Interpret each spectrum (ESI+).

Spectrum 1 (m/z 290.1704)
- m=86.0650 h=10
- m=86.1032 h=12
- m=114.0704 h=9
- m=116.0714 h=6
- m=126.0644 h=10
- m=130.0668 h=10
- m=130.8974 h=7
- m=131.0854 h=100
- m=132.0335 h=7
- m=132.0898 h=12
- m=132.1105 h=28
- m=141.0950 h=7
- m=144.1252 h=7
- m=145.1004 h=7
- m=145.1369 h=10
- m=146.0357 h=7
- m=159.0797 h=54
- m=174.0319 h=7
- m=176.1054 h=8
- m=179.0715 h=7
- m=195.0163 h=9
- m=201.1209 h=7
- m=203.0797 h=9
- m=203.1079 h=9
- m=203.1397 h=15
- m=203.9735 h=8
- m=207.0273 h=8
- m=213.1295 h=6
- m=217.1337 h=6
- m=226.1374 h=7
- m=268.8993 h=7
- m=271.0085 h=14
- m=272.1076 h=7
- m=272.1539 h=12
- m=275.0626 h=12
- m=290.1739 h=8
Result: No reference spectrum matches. No confident formula. By mass alone: 131.0854 C10H11+, 116.0714 C5H10NO2+. Eluted at 51 s.

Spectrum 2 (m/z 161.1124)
- m=113.9674 h=7
- m=117.0758 h=7
- m=127.0920 h=9
- m=135.8658 h=5
- m=137.9694 h=6
- m=139.9822 h=7
- m=144.0854 h=100 <C7H14NS+>
- m=145.0903 h=14
- m=161.1104 h=15 <C7H17N2S+ precursor>
Result: C7H17N2S+; most likely C7H16N2S as [M+H]+. No structure assigned. Estimated probability 0.81. Eluted at 78 s.

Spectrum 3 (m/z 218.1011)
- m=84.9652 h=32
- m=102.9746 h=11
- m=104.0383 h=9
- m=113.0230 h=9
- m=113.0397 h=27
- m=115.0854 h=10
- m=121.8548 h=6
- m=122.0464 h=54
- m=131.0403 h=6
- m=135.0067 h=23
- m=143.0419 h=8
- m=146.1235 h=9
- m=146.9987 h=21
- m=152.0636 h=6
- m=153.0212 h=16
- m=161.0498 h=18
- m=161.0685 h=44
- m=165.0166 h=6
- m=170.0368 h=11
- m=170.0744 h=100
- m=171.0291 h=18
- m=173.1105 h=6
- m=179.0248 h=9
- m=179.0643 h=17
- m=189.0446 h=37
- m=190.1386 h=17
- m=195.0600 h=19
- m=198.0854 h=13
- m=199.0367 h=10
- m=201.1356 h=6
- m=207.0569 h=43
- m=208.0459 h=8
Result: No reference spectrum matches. No confident formula. By mass alone: 115.0854 C5H11N2O+, 113.0397 C9H5+. Eluted at 111 s.

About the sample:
Organism or sample type: Homo sapiens
Acquired on: impact
Run details: material: feces; clinical group: healthy; time: day 18; extract: ethanol-water (9:1); method: C18 reverse phase, ESI positive, Maxis Impact HD
Study: Malawi Legume Study
Repository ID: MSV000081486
